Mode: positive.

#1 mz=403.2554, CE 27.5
175.119	100	C6H15N4O2+
70.066	61	C4H8N+
403.255	49	C18H35N4O6+ precursor
60.056	31
116.071	19	C5H10NO2+
72.082	12	C4H10N+
385.244	12	C18H33N4O5+ (H2O lost)
130.098	11	C5H12N3O+
81.034	9	C5H5O+
114.103	9	C5H12N3+
158.093	9	C6H12N3O2+
112.087	7	C5H10N3+
256.191	6	C14H26NO3+
262.108	6
Assignment: Tentative composition C18H35N4O6+.

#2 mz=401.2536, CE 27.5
129.055	100	C6H9O3+
401.254	73	C21H37O7+ precursor
57.034	61	C3H5O+
157.086	60	C8H13O3+
55.019	50	C3H3O+
83.050	44	C5H7O+
383.149	40
67.055	39	C5H7+
55.055	38	C4H7+
116.047	37
167.071	37	C9H11O3+
81.071	37	C6H9+
330.110	35
143.071	28	C7H11O3+
Assignment: [M+H]+ of C21H36O7; best candidate, uncertain: Bonactin, CCC(O)CC1CCC(C(C)C(=O)OC(C)CC2CCC(C(C)C(=O)O)O2)O1.
Ranked candidates for C21H36O7 [M+H]+: 0.55 Bonactin, CCC(O)CC1CCC(C(C)C(=O)OC(C)CC2CCC(C(C)C(=O)O)O2)O1 | 0.45 something else

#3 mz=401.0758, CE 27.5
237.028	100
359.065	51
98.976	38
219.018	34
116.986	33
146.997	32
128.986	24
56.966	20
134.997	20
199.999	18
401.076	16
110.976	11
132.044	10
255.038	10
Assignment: Reads as calcium adduct ion (CaC15H21O10+).

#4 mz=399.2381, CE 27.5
129.055	100	C6H9O3+
67.055	65	C5H7+
399.238	64	C21H35O7+ precursor
57.034	57	C3H5O+
81.071	57	C6H9+
55.019	48	C3H3O+
157.086	48	C8H13O3+
69.071	46	C5H9+
55.055	43	C4H7+
93.070	36	C7H9+
116.047	33
109.102	31	C8H13+
95.086	31	C7H11+
83.050	30	C5H7O+
Assignment: Ion C21H35O7+, likely [M+H]+ of C21H34O7; structure open.

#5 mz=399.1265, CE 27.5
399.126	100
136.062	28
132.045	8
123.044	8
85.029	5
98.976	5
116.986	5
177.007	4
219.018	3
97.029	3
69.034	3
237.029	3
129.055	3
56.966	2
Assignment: Small ions: 136.062 C5H6N5+, 129.055 C6H9O3+, 123.044 C7H7O2+, 97.029 C5H5O2+, 85.029 C4H5O2+, 69.034 C4H5O+. Often a marker: 136.062 (protonated adenine); isomers are possible.

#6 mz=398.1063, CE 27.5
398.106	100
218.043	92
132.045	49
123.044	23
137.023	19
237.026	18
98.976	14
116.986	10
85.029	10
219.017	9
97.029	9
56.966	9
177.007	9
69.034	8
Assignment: Losses from the precursor: C6H12O6 to 218.043. Small ions: 123.044 C7H7O2+, 97.029 C5H5O2+, 85.029 C4H5O2+.

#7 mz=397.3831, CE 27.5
397.384	100	C29H49+ precursor
147.117	40	C11H15+
95.086	36	C7H11+
81.071	34	C6H9+
161.133	31	C12H17+
133.101	25	C10H13+
79.056	24
93.071	19	C7H9+
67.055	19	C5H7+
242.149	18
87.978	17
294.318	15
90.923	15
73.043	15
Assignment: Tentative composition C29H49+.
Ranked candidates for C29H52O2 [M+H-2H2O]+: 0.07 Stigmastane-3,6-diol, CCC(CCC(C)C1CCC2C3CC(O)C4CC(O)CCC4(C)C3CCC12C)C(C)C | 0.03 CCC(CCC(C)C1CCC2C3C(O)CC4CC(O)CCC4(C)C3CCC12C)C(C)C (in silico) | 0.90 something else

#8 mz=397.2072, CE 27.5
85.029	100	C4H5O2+
137.060	49	C8H9O2+
71.050	30	C4H7O+
273.113	28
129.055	26	C6H9O3+
213.091	14	C14H13O2+
147.065	14	C6H11O4+
145.050	14	C6H9O4+
174.055	13
97.029	12	C5H5O2+
354.147	11
127.039	11	C6H7O3+
57.034	10	C3H5O+
75.045	10	C3H7O2+
Assignment: Ion C17H33O10+, likely [M+H]+ of C17H32O10; structure open.

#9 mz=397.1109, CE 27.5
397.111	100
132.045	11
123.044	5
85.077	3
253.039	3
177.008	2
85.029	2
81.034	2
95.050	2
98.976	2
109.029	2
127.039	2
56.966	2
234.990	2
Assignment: Small ions: 127.039 C6H7O3+, 123.044 C7H7O2+, 109.029 C6H5O2+, 95.050 C6H7O+, 85.077 C4H9N2+, 85.029 C4H5O2+, 81.034 C5H5O+.

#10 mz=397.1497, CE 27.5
279.086	100	C14H15O6+
261.076	69	C14H13O5+
83.050	57	C5H7O+
55.055	43	C4H7+
207.065	27	C11H11O4+
143.070	26	C7H11O3+
145.050	24	C6H9O4+
233.081	24	C13H13O4+
237.076	23	C12H13O5+
85.029	21	C4H5O2+
177.055	19	C10H9O3+
147.044	12	C9H7O2+
184.073	12	C9H12O4+•
209.081	10	C11H13O4+
Assignment: Tentative composition C19H25O9+.

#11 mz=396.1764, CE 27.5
85.077	100	C4H9N2+
132.045	40	C8H6NO+
396.179	39	C18H26N3O7+ precursor
85.029	28	C4H5O2+
163.027	24	C8H5NO3+•
234.122	19
97.029	18	C5H5O2+
199.086	17	C12H11N2O+
59.061	15	C2H7N2+
70.066	14	C4H8N+
217.098	14	C12H13N2O2+
69.034	13	C4H5O+
216.114	13	C12H14N3O+
127.039	12	C6H7O3+
Assignment: Tentative composition C18H26N3O7+.

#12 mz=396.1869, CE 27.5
202.107	100	C9H16NO4+
231.086	67	C10H15O6+
109.029	29	C6H5O2+
72.045	29	C3H6NO+
184.097	28	C9H14NO3+
378.176	28	C16H28NO9+ (H2O lost)
81.034	27	C5H5O+
113.060	26	C6H9O2+
116.035	24	C4H6NO3+
85.077	20
396.184	20	C16H30NO10+ precursor
148.039	20	C8H6NO2+
266.124	18	C10H20NO7+
127.039	17	C6H7O3+
Assignment: Tentative composition C16H30NO10+.
Ranked candidates: 0.13 COCC(OC(C)=O)C1OC(OC)C(OC)C(OC(C)=O)C1OC(C)=O as [M+NH4]+ | 0.08 COCC(OC(C)=O)C1OC(OC)C(OC(C)=O)C(OC)C1OC(C)=O as [M+NH4]+ | 0.06 COC1C(O)C(CO)OC(OC2C(O)C(CO)OC(C)C2NC(C)=O)C1O as [M+H]+ | 0.05 COC1C(CO)OC(OC2C(CO)OC(C)C(NC(C)=O)C2O)C(O)C1O as [M+H]+ | 0.04 COC(COC(C)=O)C1OC(OC)C(OC(C)=O)C(OC)C1OC(C)=O as [M+NH4]+ | 0.64 something else

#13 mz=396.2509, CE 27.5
60.045	100	C2H6NO+
298.274	53	C18H36NO2+ (H3PO4 lost)
396.251	15	C18H39NO6P+ precursor
67.055	10	C5H7+
81.071	10	C6H9+
280.263	9
137.060	9	C8H9O2+
95.086	8	C7H11+
74.061	8	C3H8NO+
93.071	5	C7H9+
69.071	4	C5H9+
91.055	4	C7H7+
79.055	4	C6H7+
Assignment: A weak lead: SPBP 18:1;O3, C18H38NO6P, [M+H]+.

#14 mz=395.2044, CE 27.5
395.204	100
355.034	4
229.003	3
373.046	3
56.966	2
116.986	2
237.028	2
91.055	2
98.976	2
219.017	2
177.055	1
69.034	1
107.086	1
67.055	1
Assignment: Small ions: 107.086 C8H11+, 91.055 C7H7+, 69.034 C4H5O+, 67.055 C5H7+. Often a marker: 91.055 (benzyl or tropylium); isomers are possible.

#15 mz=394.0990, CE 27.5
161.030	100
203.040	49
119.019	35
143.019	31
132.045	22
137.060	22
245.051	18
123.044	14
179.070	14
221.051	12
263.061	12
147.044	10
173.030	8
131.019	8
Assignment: Small ions: 123.044 C7H7O2+.

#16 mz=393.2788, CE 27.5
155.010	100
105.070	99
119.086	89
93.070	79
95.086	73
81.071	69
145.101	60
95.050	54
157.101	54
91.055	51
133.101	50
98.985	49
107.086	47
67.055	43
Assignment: Small ions: 157.101 C12H13+, 145.101 C11H13+, 133.101 C10H13+, 119.086 C9H11+, 107.086 C8H11+, 105.070 C8H9+, 95.086 C7H11+, 95.050 C6H7O+, 93.070 C7H9+, 91.055 C7H7+, 81.071 C6H9+. Often a marker: 91.055 (benzyl or tropylium); isomers are possible.

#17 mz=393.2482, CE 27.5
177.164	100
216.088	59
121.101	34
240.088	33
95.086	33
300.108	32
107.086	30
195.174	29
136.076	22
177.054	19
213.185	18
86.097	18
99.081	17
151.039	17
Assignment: Losses from the precursor: C6H12O6 to 213.185. Small ions: 136.076 C8H10NO+, 121.101 C9H13+, 107.086 C8H11+, 99.081 C6H11O+, 95.086 C7H11+, 86.097 C5H12N+. Often a marker: 136.076 (tyrosine immonium), 86.097 (leucine or isoleucine immonium); isomers are possible.

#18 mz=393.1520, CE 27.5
216.088	100
300.109	56	C14H14N5O3+ (C2H7NO3 lost)
240.088	54
393.152	41	C16H21N6O6+ precursor
230.104	10
225.065	9
246.099	8	C11H12N5O2+
361.126	7	C15H17N6O5+ (CH4O lost)
204.088	7	C9H10N5O+
375.141	7	C16H19N6O5+ (H2O lost)
218.104	5	C10H12N5O+
268.082	5	C12H14NO6+
272.115	4	C13H14N5O2+
Assignment: [M+H]+ of C16H20N6O6; best candidate, uncertain: COC(=O)NC(C(=O)OC)C(O)Cc1c(C)nc2n(C)c3nc[nH]c3c(=O)n12.
Ranked candidates for C16H20N6O6 [M+H]+: 0.66 COC(=O)NC(C(=O)OC)C(O)Cc1c(C)nc2n(C)c3nc[nH]c3c(=O)n12 | 0.03 COC(=O)NC(CC(O)c1c(C)nc2n(C)c3nc[nH]c3c(=O)n12)C(=O)OC (in silico) | 0.31 something else

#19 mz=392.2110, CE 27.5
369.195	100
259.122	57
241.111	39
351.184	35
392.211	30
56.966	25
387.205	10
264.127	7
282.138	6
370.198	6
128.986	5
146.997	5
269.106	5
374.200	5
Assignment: Reads as calcium adduct ion (CaC17H37N2O3Cl+).

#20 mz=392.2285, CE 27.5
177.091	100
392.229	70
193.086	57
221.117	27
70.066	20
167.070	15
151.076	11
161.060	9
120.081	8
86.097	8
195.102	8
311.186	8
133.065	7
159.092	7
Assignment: Small ions: 159.092 C10H11N2+, 120.081 C8H10N+, 86.097 C5H12N+.

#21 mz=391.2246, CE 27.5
155.011	100	C3H8O5P+
98.985	75	H4O4P+
149.024	38	C8H5O3+
69.071	28	C5H9+
237.222	22	C16H29O+
83.086	21	C6H11+
55.055	21	C4H7+
81.071	20	C6H9+
97.102	17	C7H13+
67.055	15	C5H7+
121.101	15	C9H13+
95.086	13	C7H11+
57.071	12	C4H9+
79.055	12	C6H7+
Assignment: Tentative composition C19H36O6P+.

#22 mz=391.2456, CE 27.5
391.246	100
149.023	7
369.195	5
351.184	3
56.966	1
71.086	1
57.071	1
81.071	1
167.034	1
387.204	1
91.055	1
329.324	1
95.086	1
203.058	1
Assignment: Small ions: 95.086 C7H11+, 91.055 C7H7+, 81.071 C6H9+, 71.086 C5H11+.

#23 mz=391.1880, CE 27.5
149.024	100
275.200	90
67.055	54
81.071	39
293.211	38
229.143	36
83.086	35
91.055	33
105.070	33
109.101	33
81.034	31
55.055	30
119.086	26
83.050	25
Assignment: Losses from the precursor: H3PO4 to 293.211. Small ions: 119.086 C9H11+, 109.101 C8H13+, 105.070 C8H9+, 91.055 C7H7+, 83.086 C6H11+, 83.050 C5H7O+, 81.034 C5H5O+. Often a marker: 91.055 (benzyl or tropylium); isomers are possible.

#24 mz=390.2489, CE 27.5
69.034	100	C4H5O+
193.159	69	C13H21O+
211.169	25	C13H23O2+
177.055	5	C10H9O3+
85.029	4	C4H5O2+
Assignment: Tentative composition C19H36NO7+.
Ranked candidates for C19H32O7 [M+NH4]+: 0.30 CC(=O)C=CC1C(C)CC(OC2OC(CO)C(O)C(O)C2O)CC1(C)C | 0.05 9-Hydroxy-7-megastigmen-3-one glucoside, CC(C=CC1C(C)CC(=O)CC1(C)C)OC1OC(CO)C(O)C(O)C1O | 0.65 something else

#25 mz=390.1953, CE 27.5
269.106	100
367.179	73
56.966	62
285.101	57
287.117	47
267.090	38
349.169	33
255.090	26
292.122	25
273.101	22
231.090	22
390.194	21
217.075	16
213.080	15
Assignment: Reads as metal adduct ion.

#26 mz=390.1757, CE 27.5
228.123	100	C11H18NO4+
124.076	31	C7H10NO+
390.180	23	C17H28NO9+ precursor
184.097	22	C9H14NO3+
85.029	13	C4H5O2+
192.102	12	C11H14NO2+
137.060	8	C8H9O2+
193.086	7	C11H13O3+
161.060	7	C10H9O2+
69.034	5	C4H5O+
152.071	5	C8H10NO2+
105.071	5	C8H9+
140.071	5	C7H10NO2+
97.029	5	C5H5O2+
Assignment: Tentative composition C17H28NO9+.

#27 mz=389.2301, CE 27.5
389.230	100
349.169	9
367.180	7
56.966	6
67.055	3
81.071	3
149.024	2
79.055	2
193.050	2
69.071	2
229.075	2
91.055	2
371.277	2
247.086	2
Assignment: Small ions: 91.055 C7H7+, 79.055 C6H7+. Often a marker: 91.055 (benzyl or tropylium); isomers are possible.

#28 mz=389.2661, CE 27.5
114.103	100	C5H12N3+
72.082	22	C4H10N+
291.254	18	C17H31N4+ (C3H2N2O2 lost)
97.077	14	C5H9N2+
70.066	12	C4H8N+
112.087	7	C5H10N3+
181.050	6
Assignment: Tentative composition C20H33N6O2+.

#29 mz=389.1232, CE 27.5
91.055	100	C7H7+
353.102	8	C20H17O6+ (2 H2O lost)
323.091	8	C19H15O5+ (CH6O3 lost)
293.081	7	C18H13O4+ (C2H8O4 lost)
311.092	5	C18H15O5+ (C2H6O3 lost)
137.060	5	C8H9O2+
167.034	5	C8H7O4+
181.050	4	C9H9O4+
335.091	4	C20H15O5+ (3 H2O lost)
Assignment: Tentatively trichocarpin, O=C(OCc1ccccc1)c1cc(O)ccc1OC1OC(CO)C(O)C(O)C1O or a related isomer (C20H22O9, [M+H-H2O]+).

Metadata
Species named by the depositors: Macadamia ternifolia
Mass spectrometer: Q Exactive
Title: Reference metabolome of Macadamia ternifolia, several tissues, redundant spectra removed
